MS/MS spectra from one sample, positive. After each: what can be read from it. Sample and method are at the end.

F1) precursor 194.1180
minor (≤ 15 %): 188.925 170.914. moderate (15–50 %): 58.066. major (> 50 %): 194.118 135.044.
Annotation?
Mass differences fit C3H9N to 135.044. Tentatively (4-carboxyphenyl)methyl-trimethylazanium, C[N+](C)(C)Cc1ccc(C(=O)O)cc1 (C11H16NO2, [M]+). tR 2 s.
Ranked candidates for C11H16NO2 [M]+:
- (4-carboxyphenyl)methyl-trimethylazanium, C[N+](C)(C)Cc1ccc(C(=O)O)cc1 (0.57)
- (3-carboxyphenyl)methyl-trimethylazanium, C[N+](C)(C)Cc1cccc(C(=O)O)c1 (0.06)
- none of these (0.37)

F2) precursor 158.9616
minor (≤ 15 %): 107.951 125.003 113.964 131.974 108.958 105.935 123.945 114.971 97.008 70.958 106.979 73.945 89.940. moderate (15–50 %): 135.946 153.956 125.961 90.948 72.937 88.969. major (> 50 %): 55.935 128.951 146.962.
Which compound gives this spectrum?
Reads as inorganic or metal-containing ion. tR 3 s.

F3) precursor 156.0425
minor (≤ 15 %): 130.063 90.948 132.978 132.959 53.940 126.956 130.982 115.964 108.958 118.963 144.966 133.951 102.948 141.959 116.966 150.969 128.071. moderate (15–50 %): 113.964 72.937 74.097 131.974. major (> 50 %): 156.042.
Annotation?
Reads as inorganic or metal-containing ion. This scan alone may not settle the call. tR 3 s.

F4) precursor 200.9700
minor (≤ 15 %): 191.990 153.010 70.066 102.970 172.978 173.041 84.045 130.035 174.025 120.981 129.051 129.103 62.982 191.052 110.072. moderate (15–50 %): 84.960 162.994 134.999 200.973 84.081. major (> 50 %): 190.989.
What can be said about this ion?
No confident match or formula. tR 13 s.

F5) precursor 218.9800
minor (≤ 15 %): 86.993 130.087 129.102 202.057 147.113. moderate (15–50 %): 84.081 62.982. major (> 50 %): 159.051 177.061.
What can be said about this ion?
Reads as inorganic or metal-containing ion. This scan alone may not settle the call. tR 13 s.

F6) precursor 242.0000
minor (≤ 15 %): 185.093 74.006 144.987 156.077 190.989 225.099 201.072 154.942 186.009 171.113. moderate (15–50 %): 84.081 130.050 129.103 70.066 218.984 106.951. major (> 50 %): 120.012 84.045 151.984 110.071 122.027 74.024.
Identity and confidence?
Reads as inorganic or metal-containing ion. This scan alone may not settle the call. tR 13 s.

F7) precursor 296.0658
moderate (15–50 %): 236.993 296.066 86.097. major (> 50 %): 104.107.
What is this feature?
Mass differences fit C3H9N to 236.993. Fragment formulas: 236.993 C5H11KO6P+, 104.107 C5H14NO+. [M+K]+ of C8H20NO6P, probably Glycero-3-phosphocholine, C[N+](C)(C)CCOP(=O)([O-])OCC(O)CO. Class: Glycerophospholipids. tR 14 s.
Ranked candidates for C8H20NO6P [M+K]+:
- Glycero-3-phosphocholine, C[N+](C)(C)CCOP(=O)([O-])OCC(O)CO (0.87)
- none of these (0.13)

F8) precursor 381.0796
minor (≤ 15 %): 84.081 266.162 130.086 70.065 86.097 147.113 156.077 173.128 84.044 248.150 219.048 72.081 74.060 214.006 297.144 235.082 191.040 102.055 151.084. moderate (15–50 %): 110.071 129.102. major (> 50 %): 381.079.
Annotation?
Low-mass fragments fit 130.086 C6H12NO2+, 110.071 C5H8N3+, 84.081 C5H10N+. Commonly read as 110.071 (histidine immonium), 84.081 (lysine or pipecolate immonium), though other structures fit. tR 15 s.

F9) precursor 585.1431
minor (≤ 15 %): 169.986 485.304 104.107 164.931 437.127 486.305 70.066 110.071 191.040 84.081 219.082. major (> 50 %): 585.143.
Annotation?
Low-mass fragments fit 110.071 C5H8N3+, 104.107 C5H14NO+, 70.066 C4H8N+. Commonly read as 104.107 (choline), 70.066 (proline immonium), though other structures fit. tR 15 s.

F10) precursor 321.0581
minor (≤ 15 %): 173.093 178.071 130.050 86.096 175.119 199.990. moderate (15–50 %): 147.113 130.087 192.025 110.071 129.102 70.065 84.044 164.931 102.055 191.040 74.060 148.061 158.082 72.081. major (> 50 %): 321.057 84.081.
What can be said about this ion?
Reads as inorganic or metal-containing ion. This scan alone may not settle the call. tR 16 s.

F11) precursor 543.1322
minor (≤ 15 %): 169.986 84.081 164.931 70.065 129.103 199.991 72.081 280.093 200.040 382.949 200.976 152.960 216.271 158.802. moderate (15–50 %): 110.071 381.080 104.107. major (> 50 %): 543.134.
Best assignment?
Mass differences fit C6H10O5 to 381.080. Low-mass fragments fit 110.071 C5H8N3+, 104.107 C5H14NO+, 84.081 C5H10N+. Commonly read as 110.071 (histidine immonium), 104.107 (choline), 84.081 (lysine or pipecolate immonium), though other structures fit. tR 16 s.

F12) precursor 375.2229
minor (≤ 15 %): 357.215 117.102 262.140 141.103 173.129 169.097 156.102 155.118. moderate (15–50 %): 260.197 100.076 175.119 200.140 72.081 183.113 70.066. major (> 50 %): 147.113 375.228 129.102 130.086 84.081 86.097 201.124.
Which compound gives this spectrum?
Formula candidates: C16H31N4O6+, score 0.54. Top candidate: [M+H]+ of C16H30N4O6. Under C16H31N4O6+: fragment formulas: 147.113 C6H15N2O2+, 130.086 C6H12NO2+. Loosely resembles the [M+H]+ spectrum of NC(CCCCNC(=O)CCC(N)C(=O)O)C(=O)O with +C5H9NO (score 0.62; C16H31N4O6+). tR 17 s.

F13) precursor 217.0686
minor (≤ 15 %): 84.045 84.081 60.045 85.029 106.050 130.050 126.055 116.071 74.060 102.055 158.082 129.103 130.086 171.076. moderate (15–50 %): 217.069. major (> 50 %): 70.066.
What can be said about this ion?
Low-mass fragments fit 84.045 C4H6NO+, 70.066 C4H8N+, 60.045 C2H6NO+. Commonly read as 70.066 (proline immonium), though other structures fit. tR 17 s.

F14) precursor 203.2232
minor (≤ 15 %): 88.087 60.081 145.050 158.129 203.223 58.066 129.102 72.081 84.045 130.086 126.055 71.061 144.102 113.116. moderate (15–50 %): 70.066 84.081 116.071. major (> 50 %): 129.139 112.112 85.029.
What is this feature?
Fragment formulas: 129.139 C7H17N2+, 84.081 C5H10N+, 70.066 C4H8N+. C10H26N4, seen as [M+H]+; assigned to Spermine, NCCCNCCCCNCCCN. tR 18 s.

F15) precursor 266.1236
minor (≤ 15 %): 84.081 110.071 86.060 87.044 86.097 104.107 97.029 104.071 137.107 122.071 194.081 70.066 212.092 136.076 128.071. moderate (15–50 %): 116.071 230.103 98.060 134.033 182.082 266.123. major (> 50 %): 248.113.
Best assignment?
Mass differences fit H2O to 248.113, 2 H2O to 230.103, C6H12O6 to 86.060. [M+H]+ of C10H19NO7; a weak lead is 1-[(3-carboxypropyl)amino]-1-deoxy-fructofuranose, O=C(O)CCCNCC1(O)OC(CO)C(O)C1O or something close to it. tR 18 s.
Ranked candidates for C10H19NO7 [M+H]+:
- 1-[(3-carboxypropyl)amino]-1-deoxy-fructofuranose, O=C(O)CCCNCC1(O)OC(CO)C(O)C1O (0.37)
- O=C(O)CCCNCC1(O)OCC(O)C(O)C1O (0.03)
- none of these (0.60)

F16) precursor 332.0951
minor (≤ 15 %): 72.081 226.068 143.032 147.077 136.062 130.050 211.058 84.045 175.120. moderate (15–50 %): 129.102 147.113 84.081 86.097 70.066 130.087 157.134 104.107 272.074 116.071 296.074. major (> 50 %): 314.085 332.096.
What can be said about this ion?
Mass differences fit H2O to 314.085, 2 H2O to 296.074, C2H4O2 to 272.074. Ion C11H19NNaO9+, likely [M+Na]+ of C11H19NO9; structure open. This scan alone may not settle the call. tR 19 s.
Ranked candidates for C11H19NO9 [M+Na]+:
- N-acetylneuraminate, CC(=O)NC1C(O)CC(O)(C(=O)O)OC1C(O)C(O)CO (0.25)
- CC(=O)NC(O)(CC(=O)C(=O)O)CC(O)C(O)C(O)CO (0.07)
- CC(=O)N(O)C1C(O)CC(O)(C(=O)O)OC1CC(O)CO (0.07)
- CC(=O)NC1CC(O)(C(=O)O)OC(C(O)C(O)CO)C1O (0.06)
- none of these (0.55)

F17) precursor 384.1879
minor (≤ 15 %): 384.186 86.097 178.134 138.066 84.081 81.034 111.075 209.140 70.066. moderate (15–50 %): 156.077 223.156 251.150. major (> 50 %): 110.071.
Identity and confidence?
Main product ions: 223.156 C11H19N4O+, 156.077 C6H10N3O2+, 110.071 C5H8N3+. [M+H]+ of C16H25N5O6; a weak lead is CC(C)CC(NC(=O)C(Cc1cnc[nH]1)NC(=O)C(N)CC(=O)O)C(=O)O or something close to it. Class: Polypeptides. tR 19 s.

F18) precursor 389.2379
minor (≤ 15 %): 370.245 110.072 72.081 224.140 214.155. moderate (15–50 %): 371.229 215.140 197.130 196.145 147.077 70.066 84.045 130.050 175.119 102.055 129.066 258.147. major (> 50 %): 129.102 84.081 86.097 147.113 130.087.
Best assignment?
Mass differences fit H2O to 371.229. Peaks explained: 147.113 C6H15N2O2+, 86.097 C5H12N+, 84.081 C5H10N+. [M+H]+ of C17H32N4O6; a weak lead is glutamylleucyllysine, CC(C)CC(NC(=O)C(N)CCC(=O)O)C(=O)NC(CCCCN)C(=O)O or something close to it. tR 19 s.
Ranked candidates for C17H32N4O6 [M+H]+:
- glutamylleucyllysine, CC(C)CC(NC(=O)C(N)CCC(=O)O)C(=O)NC(CCCCN)C(=O)O (0.21)
- leucylglutamyllysine, CC(C)CC(N)C(=O)NC(CCC(=O)O)C(=O)NC(CCCCN)C(=O)O (0.09)
- glutamylisoleucyllysine, CCC(C)C(NC(=O)C(N)CCC(=O)O)C(=O)NC(CCCCN)C(=O)O (0.06)
- IEK, CCC(C)C(N)C(=O)NC(CCC(=O)O)C(=O)NC(CCCCN)C(=O)O (0.04)
- none of these (0.60)

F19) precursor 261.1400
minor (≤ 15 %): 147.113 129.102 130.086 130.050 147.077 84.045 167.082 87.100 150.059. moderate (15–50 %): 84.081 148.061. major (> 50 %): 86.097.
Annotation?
Low-mass fragments fit 147.113 C6H15N2O2+, 86.097 C5H12N+, 84.081 C5H10N+. Commonly read as 86.097 (leucine or isoleucine immonium), 84.081 (lysine or pipecolate immonium), though other structures fit. tR 21 s.

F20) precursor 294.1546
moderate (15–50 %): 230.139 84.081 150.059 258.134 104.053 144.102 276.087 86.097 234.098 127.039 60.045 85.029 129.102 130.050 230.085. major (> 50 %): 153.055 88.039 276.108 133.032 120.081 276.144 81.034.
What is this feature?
Mass differences fit H2O to 276.144, 2 H2O to 258.134, CH2O2 + H2O to 230.139. Peaks explained: 276.144 C12H22NO6+, 230.139 C11H20NO4+, 153.055 C8H9O3+, 120.081 C8H10N+, 88.039 C3H6NO2+, 81.034 C5H5O+. Best ion formula, uncertain: C12H24NO7+. tR 21 s.

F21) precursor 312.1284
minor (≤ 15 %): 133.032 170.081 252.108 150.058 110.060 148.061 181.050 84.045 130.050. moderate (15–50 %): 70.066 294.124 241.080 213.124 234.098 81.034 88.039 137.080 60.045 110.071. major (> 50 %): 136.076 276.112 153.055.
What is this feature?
Mass differences fit C2H4O2 to 252.108. Best ion formula, uncertain: C11H22NO9+. Another ion of the same compound would help confirm this. tR 21 s.

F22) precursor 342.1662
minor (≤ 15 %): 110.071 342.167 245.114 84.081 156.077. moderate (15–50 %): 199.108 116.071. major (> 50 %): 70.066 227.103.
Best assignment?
Main product ions: 227.103 C10H15N2O4+, 199.108 C9H15N2O3+, 70.066 C4H8N+. Likely Pro-Glu-Pro, O=C(O)CCC(NC(=O)C1CCCN1)C(=O)N1CCCC1C(=O)O or a close isomer (C15H23N3O6, [M+H]+). tR 21 s.
Ranked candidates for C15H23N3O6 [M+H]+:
- Pro-Glu-Pro, O=C(O)CCC(NC(=O)C1CCCN1)C(=O)N1CCCC1C(=O)O (0.73)
- none of these (0.27)

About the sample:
Organism: Mus musculus
MS platform: Q Exactive
Material: caecum
Method: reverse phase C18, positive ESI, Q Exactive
Extract: methanol-water (1:1)
Study: ABX 3D Mouse Plates 1-16
Keywords: 3DMouse
Repository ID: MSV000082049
